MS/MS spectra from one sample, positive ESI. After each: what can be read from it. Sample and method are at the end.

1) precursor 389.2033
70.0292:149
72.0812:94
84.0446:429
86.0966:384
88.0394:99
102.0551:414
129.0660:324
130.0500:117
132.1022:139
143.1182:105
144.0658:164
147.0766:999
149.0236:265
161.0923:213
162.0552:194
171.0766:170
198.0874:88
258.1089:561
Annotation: Tentatively Leu-Glu-Gln, CC(C)CC(N)C(=O)NC(CCC(=O)O)C(=O)NC(CCC(N)=O)C(=O)O or a related isomer (C16H28N4O7, [M+H]+). Confidence 0.50. RT 71 s.
Annotated peaks: 258.1089: C10H16N3O5+ loss of C6H13NO2; 198.0874: C8H12N3O3+ loss of C8H17NO4; 171.0766: C7H11N2O3+; 162.0552: C9H8NO2+; 161.0923: C6H13N2O3+; 149.0236: C8H5O3+; 147.0766: C5H11N2O3+; 144.0658: C6H10NO3+; 143.1182: C7H15N2O+; 132.1022: C6H14NO2+; 130.0500: C5H8NO3+; 129.0660: C5H9N2O2+; 102.0551: C4H8NO2+; 88.0394: C3H6NO2+; 86.0966: C5H12N+; 84.0446: C4H6NO+; 72.0812: C4H10N+; 70.0292: C3H4NO+

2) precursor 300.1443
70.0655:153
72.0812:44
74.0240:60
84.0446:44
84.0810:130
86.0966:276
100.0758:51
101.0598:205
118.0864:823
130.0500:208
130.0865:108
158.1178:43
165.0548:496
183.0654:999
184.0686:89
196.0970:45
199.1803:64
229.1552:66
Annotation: Best ion formula, uncertain: C14H22NO6+. Confidence 0.80. RT 74 s.
Annotated peaks: 196.0970: C10H14NO3+ loss of C4H8O3; 183.0654: C9H11O4+ loss of C5H11NO2; 165.0548: C9H9O3+ loss of C5H13NO3; 158.1178: C8H16NO2+ loss of C6H6O4; 130.0865: C6H12NO2+ loss of C8H10O4; 130.0500: C5H8NO3+ loss of C9H14O3; 118.0864: C5H12NO2+ loss of C9H10O4; 101.0598: C5H9O2+ loss of C9H13NO4; 100.0758: C5H10NO+; 86.0966: C5H12N+; 84.0810: C5H10N+; 84.0446: C4H6NO+; 74.0240: C2H4NO2+; 72.0812: C4H10N+; 70.0655: C4H8N+

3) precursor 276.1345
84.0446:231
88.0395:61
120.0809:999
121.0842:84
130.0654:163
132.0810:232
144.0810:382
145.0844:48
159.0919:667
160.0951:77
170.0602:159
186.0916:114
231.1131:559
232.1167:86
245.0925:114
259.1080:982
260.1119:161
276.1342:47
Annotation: Tentatively tryptophylalanine, CC(NC(=O)C(N)Cc1c[nH]c2ccccc12)C(=O)O or a related isomer (C14H17N3O3, [M+H]+). Class: Carboxylic acids and derivatives. Confidence 0.62. RT 74 s.
Possible structures for C14H17N3O3 [M+H]+ (probability): tryptophylalanine, CC(NC(=O)C(N)Cc1c[nH]c2ccccc12)C(=O)O 62%; Alanyl-tryptophan, CC(N)C(=O)NC(Cc1c[nH]c2ccccc12)C(=O)O 4%; something else 34%
Annotated peaks: 276.1342: precursor; 259.1080: C14H15N2O3+ loss of NH3; 245.0925: C13H13N2O3+ loss of CH5N; 231.1131: C13H15N2O2+ loss of CH3NO; 186.0916: C12H12NO+ loss of C2H6N2O2; 170.0602: C11H8NO+ loss of C3H10N2O2; 159.0919: C10H11N2+ loss of C4H7NO3; 144.0810: C10H10N+ loss of C4H8N2O3; 132.0810: C9H10N+ loss of C5H8N2O3; 130.0654: C9H8N+ loss of C5H10N2O3; 120.0809: C8H10N+ loss of C6H8N2O3; 88.0395: C3H6NO2+ loss of C11H12N2O; 84.0446: C4H6NO+ loss of C10H12N2O2

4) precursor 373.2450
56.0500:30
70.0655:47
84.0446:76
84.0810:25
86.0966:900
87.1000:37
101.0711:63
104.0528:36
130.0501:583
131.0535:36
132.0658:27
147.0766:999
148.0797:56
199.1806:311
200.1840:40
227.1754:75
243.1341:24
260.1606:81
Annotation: Tentatively Ile-Ile-Gln, CCC(C)C(N)C(=O)NC(C(=O)NC(CCC(N)=O)C(=O)O)C(C)CC or a related isomer (C17H32N4O5, [M+H]+). Confidence 0.52. RT 75 s.
Possible structures for C17H32N4O5 [M+H]+ (probability): Ile-Ile-Gln, CCC(C)C(N)C(=O)NC(C(=O)NC(CCC(N)=O)C(=O)O)C(C)CC 12%; Ile-Leu-Gln, CCC(C)C(N)C(=O)NC(CC(C)C)C(=O)NC(CCC(N)=O)C(=O)O 4%; Leu-Leu-Gln, CC(C)CC(N)C(=O)NC(CC(C)C)C(=O)NC(CCC(N)=O)C(=O)O 3%; something else 81%
Annotated peaks: 260.1606: C11H22N3O4+ loss of C6H11NO; 227.1754: C12H23N2O2+ loss of C5H10N2O3; 199.1806: C11H23N2O+ loss of C6H10N2O4; 147.0766: C5H11N2O3+; 130.0501: C5H8NO3+; 101.0711: C4H9N2O+; 86.0966: C5H12N+; 84.0446: C4H6NO+; 70.0655: C4H8N+

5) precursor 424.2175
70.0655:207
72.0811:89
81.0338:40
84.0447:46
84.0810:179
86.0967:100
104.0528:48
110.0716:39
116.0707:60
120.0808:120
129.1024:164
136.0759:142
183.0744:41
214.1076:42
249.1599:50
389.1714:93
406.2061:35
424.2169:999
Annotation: Precursor loses H2O to 406.2061. By mass alone: 136.0759 C8H10NO+, 129.1024 C6H13N2O+, 120.0808 C8H10N+, 116.0707 C5H10NO2+, 110.0716 C5H8N3+, 86.0967 C5H12N+, 84.0810 C5H10N+, 84.0447 C4H6NO+, 81.0338 C5H5O+, 72.0811 C4H10N+, 70.0655 C4H8N+. Commonly read as 136.0759 (tyrosine immonium), 120.0808 (phenylalanine immonium), 110.0716 (histidine immonium), though other structures fit. Formula: undetermined. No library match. RT 77 s.

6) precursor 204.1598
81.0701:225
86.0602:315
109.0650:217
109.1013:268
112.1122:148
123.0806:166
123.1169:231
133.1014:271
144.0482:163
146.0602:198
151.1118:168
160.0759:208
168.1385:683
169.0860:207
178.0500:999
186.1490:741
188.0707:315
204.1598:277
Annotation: Best ion formula, uncertain: C10H22NO3+. Confidence 0.84. RT 81 s.
Annotated peaks: 204.1598: precursor; 186.1490: C10H20NO2+ loss of H2O; 168.1385: C10H18NO+ loss of 2 H2O; 151.1118: C10H15O+ loss of 2 H2O + NH3; 133.1014: C10H13+ loss of H9NO3; 123.1169: C9H15+ loss of CH7NO3; 123.0806: C8H11O+ loss of C2H11NO2; 109.1013: C8H13+ loss of C2H9NO3; 109.0650: C7H9O+ loss of C3H13NO2; 81.0701: C6H9+ loss of C4H13NO3

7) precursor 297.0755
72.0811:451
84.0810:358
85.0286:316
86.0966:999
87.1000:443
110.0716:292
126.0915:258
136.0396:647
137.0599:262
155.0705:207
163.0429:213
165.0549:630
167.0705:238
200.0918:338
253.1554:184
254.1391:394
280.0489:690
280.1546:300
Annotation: Precursor loses NH3 to 280.0489. Candidate ion formulas, none certain: C9H17N2O7S+, score 0.61. Assuming C9H17N2O7S+: peaks explained: 280.0489 C9H14NO7S+, 200.0918 C9H14NO4+, 163.0429 C6H11O3S+, 155.0705 C8H11O3+, 137.0599 C8H9O2+, 136.0396 C7H6NO2+, 126.0915 C7H12NO+, 86.0966 C5H12N+, 85.0286 C4H5O2+, 84.0810 C5H10N+, 72.0811 C4H10N+. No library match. RT 83 s.

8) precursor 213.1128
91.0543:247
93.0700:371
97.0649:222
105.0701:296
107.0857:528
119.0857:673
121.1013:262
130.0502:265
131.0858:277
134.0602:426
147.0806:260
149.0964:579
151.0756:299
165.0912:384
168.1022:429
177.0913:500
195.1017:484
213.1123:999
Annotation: Precursor loses H2O to 195.1017, 2 H2O to 177.0913, CH2O2 + H2O to 149.0964. By mass alone: 168.1022 C9H14NO2+, 165.0912 C10H13O2+, 151.0756 C9H11O2+, 149.0964 C10H13O+, 119.0857 C9H11+, 107.0857 C8H11+, 105.0701 C8H9+, 97.0649 C6H9O+, 93.0700 C7H9+, 91.0543 C7H7+. Commonly read as 91.0543 (benzyl or tropylium), though other structures fit. Formula: undetermined. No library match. RT 84 s.

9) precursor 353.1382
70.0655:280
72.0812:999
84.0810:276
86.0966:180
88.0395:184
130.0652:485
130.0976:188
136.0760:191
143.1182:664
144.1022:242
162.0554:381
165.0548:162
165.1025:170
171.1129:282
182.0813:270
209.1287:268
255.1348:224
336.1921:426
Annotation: By mass alone: 171.1129 C8H15N2O2+, 165.1025 C9H13N2O+, 144.1022 C7H14NO2+, 143.1182 C7H15N2O+, 136.0760 C8H10NO+, 130.0976 C5H12N3O+, 130.0652 C9H8N+, 88.0395 C3H6NO2+, 86.0966 C5H12N+, 84.0810 C5H10N+, 72.0812 C4H10N+, 70.0655 C4H8N+. Commonly read as 136.0760 (tyrosine immonium), 130.0652 (indole methylene), 86.0966 (leucine or isoleucine immonium), though other structures fit. Candidate ion formulas, none certain: C13H25N2O7S+, score 0.17. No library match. RT 84 s.

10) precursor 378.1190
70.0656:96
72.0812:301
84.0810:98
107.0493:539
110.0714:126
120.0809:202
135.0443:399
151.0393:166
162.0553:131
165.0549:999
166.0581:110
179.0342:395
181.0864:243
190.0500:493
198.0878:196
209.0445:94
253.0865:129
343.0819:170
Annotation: C18H20NO8+; most likely C18H19NO8 as [M+H]+. No structure assigned. Confidence 0.73. RT 85 s.
Annotated peaks: 343.0819: C18H15O7+ loss of H2O + NH3; 253.0865: C16H13O3+ loss of C2H7NO5; 209.0445: C10H9O5+ loss of C8H11NO3; 190.0500: C10H8NO3+ loss of C8H12O5; 181.0864: C10H13O3+ loss of C8H7NO5; 179.0342: C9H7O4+ loss of C9H13NO4; 165.0549: C9H9O3+; 162.0553: C9H8NO2+; 151.0393: C8H7O3+; 135.0443: C8H7O2+; 120.0809: C8H10N+; 107.0493: C7H7O+; 84.0810: C5H10N+; 72.0812: C4H10N+; 70.0656: C4H8N+

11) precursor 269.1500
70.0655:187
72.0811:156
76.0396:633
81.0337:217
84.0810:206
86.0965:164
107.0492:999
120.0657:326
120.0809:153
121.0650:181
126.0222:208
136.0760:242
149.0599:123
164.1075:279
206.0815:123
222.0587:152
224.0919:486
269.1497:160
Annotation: Best ion formula, uncertain: C13H21N2O4+. The call may need more than this one scan. Confidence 0.77. RT 85 s.
Annotated peaks: 269.1497: precursor; 224.0919: C11H14NO4+ loss of C2H7N; 206.0815: C11H12NO3+ loss of C2H9NO; 164.1075: C10H14NO+ loss of C3H7NO3; 149.0599: C9H9O2+ loss of C4H12N2O2; 136.0760: C8H10NO+ loss of C5H11NO3; 121.0650: C8H9O+ loss of C5H12N2O3; 120.0809: C8H10N+ loss of C5H11NO4; 120.0657: C4H10NO3+ loss of C9H11NO; 107.0492: C7H7O+ loss of C6H14N2O3; 86.0965: C5H12N+ loss of C8H9NO4; 84.0810: C5H10N+ loss of C8H11NO4; 81.0337: C5H5O+ loss of C8H16N2O3; 76.0396: C2H6NO2+ loss of C11H15NO2; 72.0811: C4H10N+ loss of C9H11NO4; 70.0655: C4H8N+ loss of C9H13NO4

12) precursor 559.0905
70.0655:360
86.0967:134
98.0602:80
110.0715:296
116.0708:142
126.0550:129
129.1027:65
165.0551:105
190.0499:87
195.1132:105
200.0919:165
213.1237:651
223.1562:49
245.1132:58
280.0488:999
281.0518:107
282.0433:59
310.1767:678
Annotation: Possibly a dimer of the ion at 280.0488. By mass alone: 129.1027 C6H13N2O+, 126.0550 C6H8NO2+, 116.0708 C5H10NO2+, 110.0715 C5H8N3+, 98.0602 C5H8NO+, 86.0967 C5H12N+, 70.0655 C4H8N+. Commonly read as 110.0715 (histidine immonium), 70.0655 (proline immonium), though other structures fit. Formula: undetermined. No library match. RT 87 s.

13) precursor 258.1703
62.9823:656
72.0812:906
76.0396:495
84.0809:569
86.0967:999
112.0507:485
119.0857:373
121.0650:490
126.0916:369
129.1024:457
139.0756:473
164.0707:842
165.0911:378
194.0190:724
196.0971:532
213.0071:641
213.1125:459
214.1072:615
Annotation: C13H24NO4+; most likely C13H23NO4 as [M+H]+. No structure assigned. Confidence 0.76. RT 88 s.
Annotated peaks: 214.1072: C10H16NO4+ loss of C3H8; 213.1125: C11H17O4+ loss of C2H7N; 196.0971: C10H14NO3+ loss of C3H10O; 165.0911: C10H13O2+ loss of C3H11NO2; 139.0756: C8H11O2+ loss of C5H13NO2; 126.0916: C7H12NO+ loss of C6H12O3; 121.0650: C8H9O+ loss of C5H15NO3; 119.0857: C9H11+ loss of C4H13NO4; 86.0967: C5H12N+ loss of C8H12O4; 84.0809: C5H10N+ loss of C8H14O4; 76.0396: C2H6NO2+ loss of C11H18O2; 72.0812: C4H10N+ loss of C9H14O4

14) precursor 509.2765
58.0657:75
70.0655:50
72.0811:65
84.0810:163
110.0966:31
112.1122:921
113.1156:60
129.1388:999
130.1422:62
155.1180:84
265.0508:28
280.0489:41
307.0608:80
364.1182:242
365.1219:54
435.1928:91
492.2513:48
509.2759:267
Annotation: C28H37N4O5+; most likely C28H36N4O5 as [M+H]+. No structure assigned. This scan alone may not settle the call. Confidence 0.90. RT 89 s.
Annotated peaks: 509.2759: precursor; 492.2513: C28H34N3O5+ loss of NH3; 435.1928: C25H27N2O5+ loss of C3H10N2; 364.1182: C21H18NO5+ loss of C7H19N3; 307.0608: C18H11O5+; 155.1180: C8H15N2O+; 129.1388: C7H17N2+; 112.1122: C7H14N+; 84.0810: C5H10N+; 72.0811: C4H10N+; 70.0655: C4H8N+; 58.0657: C3H8N+

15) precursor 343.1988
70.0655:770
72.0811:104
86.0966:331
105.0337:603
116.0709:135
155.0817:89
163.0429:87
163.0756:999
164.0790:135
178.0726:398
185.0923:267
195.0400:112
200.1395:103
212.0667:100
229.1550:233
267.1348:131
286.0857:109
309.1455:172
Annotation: C15H27N4O5+; most likely C15H26N4O5 as [M+H]+. No structure assigned. This scan alone may not settle the call. Confidence 0.84. RT 89 s.
Annotated peaks: 267.1348: C13H19N2O4+ loss of C2H8N2O; 229.1550: C11H21N2O3+ loss of C4H6N2O2; 212.0667: C8H10N3O4+ loss of C7H17NO; 200.1395: C9H18N3O2+ loss of C6H9NO3; 185.0923: C8H13N2O3+ loss of C7H14N2O2; 163.0756: C10H11O2+ loss of C5H16N4O3; 155.0817: C7H11N2O2+ loss of C8H16N2O3; 116.0709: C5H10NO2+; 105.0337: C7H5O+; 86.0966: C5H12N+; 72.0811: C4H10N+; 70.0655: C4H8N+

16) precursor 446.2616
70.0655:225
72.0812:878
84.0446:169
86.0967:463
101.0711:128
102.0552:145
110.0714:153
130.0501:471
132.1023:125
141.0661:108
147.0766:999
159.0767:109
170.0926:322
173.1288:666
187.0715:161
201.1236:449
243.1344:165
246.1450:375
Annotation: C19H36N5O7+; most likely C19H35N5O7 as [M+H]+. No structure assigned. This scan alone may not settle the call. Confidence 0.86. RT 89 s.
Annotated peaks: 246.1450: C10H20N3O4+; 243.1344: C11H19N2O4+; 201.1236: C9H17N2O3+; 187.0715: C7H11N2O4+; 173.1288: C8H17N2O2+; 170.0926: C7H12N3O2+; 159.0767: C6H11N2O3+; 147.0766: C5H11N2O3+; 141.0661: C6H9N2O2+; 132.1023: C6H14NO2+; 130.0501: C5H8NO3+; 110.0714: C5H8N3+; 102.0552: C4H8NO2+; 101.0711: C4H9N2O+; 86.0967: C5H12N+; 84.0446: C4H6NO+; 72.0812: C4H10N+; 70.0655: C4H8N+

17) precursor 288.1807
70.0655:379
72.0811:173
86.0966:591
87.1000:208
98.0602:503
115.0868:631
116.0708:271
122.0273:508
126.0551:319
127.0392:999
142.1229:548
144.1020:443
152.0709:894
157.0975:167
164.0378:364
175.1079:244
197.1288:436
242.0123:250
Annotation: Best ion formula, uncertain: C14H26NO5+. Confidence 0.57. RT 90 s.
Annotated peaks: 152.0709: C8H10NO2+ loss of C6H16O3; 144.1020: C7H14NO2+ loss of C7H12O3; 142.1229: C8H16NO+ loss of C6H10O4; 127.0392: C6H7O3+ loss of C8H19NO2; 126.0551: C6H8NO2+ loss of C8H18O3; 116.0708: C5H10NO2+ loss of C9H16O3; 98.0602: C5H8NO+ loss of C9H18O4; 86.0966: C5H12N+; 72.0811: C4H10N+; 70.0655: C4H8N+

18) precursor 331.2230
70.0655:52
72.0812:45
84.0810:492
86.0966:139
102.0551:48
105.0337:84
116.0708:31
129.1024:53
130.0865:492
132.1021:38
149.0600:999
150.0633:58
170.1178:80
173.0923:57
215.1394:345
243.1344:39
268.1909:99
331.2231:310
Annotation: Best ion formula, uncertain: C16H31N2O5+. The call may need more than this one scan. Confidence 0.80. RT 90 s.
Possible structures for C16H30N2O5 [M+H]+ (probability): NC(CCCCNC(=O)CCCCCCCCC(=O)O)C(=O)O (in silico) 8%; NCCCCC(NC(=O)CCCCCCCCC(=O)O)C(=O)O (in silico) 5%; something else 87%
Annotated peaks: 331.2231: precursor; 268.1909: C15H26NO3+ loss of CH5NO2; 215.1394: C10H19N2O3+ loss of C6H12O2; 173.0923: C7H13N2O3+ loss of C9H18O2; 170.1178: C9H16NO2+ loss of C7H15NO3; 149.0600: C9H9O2+ loss of C7H22N2O3; 130.0865: C6H12NO2+; 129.1024: C6H13N2O+; 105.0337: C7H5O+; 102.0551: C4H8NO2+; 86.0966: C5H12N+; 84.0810: C5H10N+; 72.0812: C4H10N+; 70.0655: C4H8N+

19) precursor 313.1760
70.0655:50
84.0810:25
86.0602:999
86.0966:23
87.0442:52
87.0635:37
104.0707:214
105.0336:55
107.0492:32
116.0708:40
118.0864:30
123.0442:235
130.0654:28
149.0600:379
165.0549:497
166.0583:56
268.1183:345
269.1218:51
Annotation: C15H25N2O5+; most likely C15H21NO5 as [M+NH4]+. No structure assigned. Confidence 0.89. RT 91 s.
Annotated peaks: 268.1183: C13H18NO5+ loss of C2H7N; 165.0549: C9H9O3+ loss of C6H16N2O2; 149.0600: C9H9O2+ loss of C6H16N2O3; 123.0442: C7H7O2+ loss of C8H18N2O3; 105.0336: C7H5O+; 104.0707: C4H10NO2+; 87.0442: C4H7O2+; 86.0602: C4H8NO+; 70.0655: C4H8N+

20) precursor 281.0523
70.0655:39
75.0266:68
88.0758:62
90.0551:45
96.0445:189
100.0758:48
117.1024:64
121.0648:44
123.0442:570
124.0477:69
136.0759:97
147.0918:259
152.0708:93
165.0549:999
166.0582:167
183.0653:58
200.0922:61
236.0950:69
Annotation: By mass alone: 123.0442 C7H7O2+, 117.1024 C5H13N2O+, 96.0445 C5H6NO+, 88.0758 C4H10NO+. Formula: undetermined. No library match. RT 91 s.

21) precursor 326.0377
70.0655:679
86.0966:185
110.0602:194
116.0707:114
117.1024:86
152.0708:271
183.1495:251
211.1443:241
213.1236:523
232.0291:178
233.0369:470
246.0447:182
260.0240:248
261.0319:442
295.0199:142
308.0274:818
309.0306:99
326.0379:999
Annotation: Tentatively Urothion, CSc1c(C(O)CO)sc2nc3nc(N)[nH]c(=O)c3nc12 (C11H11N5O3S2, [M+H]+). Confidence 0.67. RT 92 s.
Possible structures for C11H11N5O3S2 [M+H]+ (probability): Urothion, CSc1c(C(O)CO)sc2nc3nc(N)[nH]c(=O)c3nc12 67%; something else 33%
Annotated peaks: 326.0379: precursor; 308.0274: C11H10N5O2S2+ loss of H2O; 295.0199: C10H9N5O2S2+•; 261.0319: C10H7N5O2S+•; 260.0240: C10H6N5O2S+ loss of CH6OS; 246.0447: C10H8N5OS+ loss of CH4O2S; 233.0369: C9H7N5OS+•; 232.0291: C9H6N5OS+ loss of C2H6O2S; 152.0708: C8H10NO2+ loss of C3H2N4OS2; 110.0602: C6H8NO+; 70.0655: C4H8N+

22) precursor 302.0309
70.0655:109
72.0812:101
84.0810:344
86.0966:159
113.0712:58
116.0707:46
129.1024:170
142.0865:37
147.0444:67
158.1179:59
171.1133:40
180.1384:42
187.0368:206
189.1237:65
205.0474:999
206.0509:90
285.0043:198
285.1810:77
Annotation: Precursor loses NH3 to 285.0043. By mass alone: 86.0966 C5H12N+, 84.0810 C5H10N+, 72.0812 C4H10N+, 70.0655 C4H8N+. Commonly read as 86.0966 (leucine or isoleucine immonium), 84.0810 (lysine or pipecolate immonium), though other structures fit. Candidate ion formulas, none certain: C9H13NNaO7S+, score 0.21. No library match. RT 92 s.

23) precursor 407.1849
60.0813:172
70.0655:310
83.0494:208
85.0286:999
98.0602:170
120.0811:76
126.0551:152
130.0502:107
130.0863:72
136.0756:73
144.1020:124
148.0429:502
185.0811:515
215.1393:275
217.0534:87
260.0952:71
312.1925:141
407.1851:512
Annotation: Candidate ion formulas, none certain: C17H31N2O7S+, score 0.59. Assuming C17H31N2O7S+: main product ions: 260.0952 C11H18NO4S+, 217.0534 C9H13O4S+, 215.1393 C10H19N2O3+, 185.0811 C9H13O4+, 148.0429 C5H10NO2S+, 144.1020 C7H14NO2+, 136.0756 C8H10NO+, 130.0863 C6H12NO2+, 130.0502 C5H8NO3+, 126.0551 C6H8NO2+, 120.0811 C8H10N+, 98.0602 C5H8NO+, 85.0286 C4H5O2+, 83.0494 C5H7O+, 70.0655 C4H8N+, 60.0813 C3H10N+. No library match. RT 92 s.

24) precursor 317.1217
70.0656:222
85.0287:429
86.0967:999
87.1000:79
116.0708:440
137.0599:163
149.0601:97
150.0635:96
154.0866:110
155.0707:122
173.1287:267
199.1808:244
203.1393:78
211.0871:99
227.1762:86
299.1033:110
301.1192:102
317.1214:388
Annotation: Best ion formula, uncertain: C13H18N4NaO4+. Another ion of the same compound would help confirm this. Confidence 0.77. RT 100 s.
Annotated peaks: 317.1214: precursor; 155.0707: C8H11O3+ loss of C5H7N4NaO; 154.0866: C8H12NO2+ loss of C5H6N3NaO2; 150.0635: C5H9N3NaO+ loss of C8H9NO3; 149.0601: C9H9O2+ loss of C4H9N4NaO2; 137.0599: C8H9O2+ loss of C5H9N4NaO2; 116.0708: C5H10NO2+; 86.0967: C5H12N+; 85.0287: C4H5O2+; 70.0656: C4H8N+

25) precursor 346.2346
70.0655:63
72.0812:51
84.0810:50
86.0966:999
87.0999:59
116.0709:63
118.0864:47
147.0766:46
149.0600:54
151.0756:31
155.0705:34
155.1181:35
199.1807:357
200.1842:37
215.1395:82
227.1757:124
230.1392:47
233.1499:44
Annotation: Tentatively Leu-Leu-Thr, CC(C)CC(N)C(=O)NC(CC(C)C)C(=O)NC(C(=O)O)C(C)O or a related isomer (C16H31N3O5, [M+H]+). Class: Polypeptides. Confidence 0.50. RT 101 s.
Annotated peaks: 233.1499: C10H21N2O4+ loss of C6H11NO; 230.1392: C11H20NO4+ loss of C5H12N2O; 227.1757: C12H23N2O2+ loss of C4H9NO3; 215.1395: C10H19N2O3+ loss of C6H13NO2; 199.1807: C11H23N2O+ loss of C5H9NO4; 149.0600: C9H9O2+ loss of C7H23N3O3; 147.0766: C5H11N2O3+ loss of C11H21NO2; 118.0864: C5H12NO2+; 116.0709: C5H10NO2+; 86.0966: C5H12N+; 84.0810: C5H10N+; 72.0812: C4H10N+; 70.0655: C4H8N+

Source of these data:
Sample origin: Mus musculus
Mass spectrometer: Q Exactive
Method: C18 positive mode DDA Q Exactive
Material: feces
Dataset: Maternal Infant Mouse Antibiotics
MassIVE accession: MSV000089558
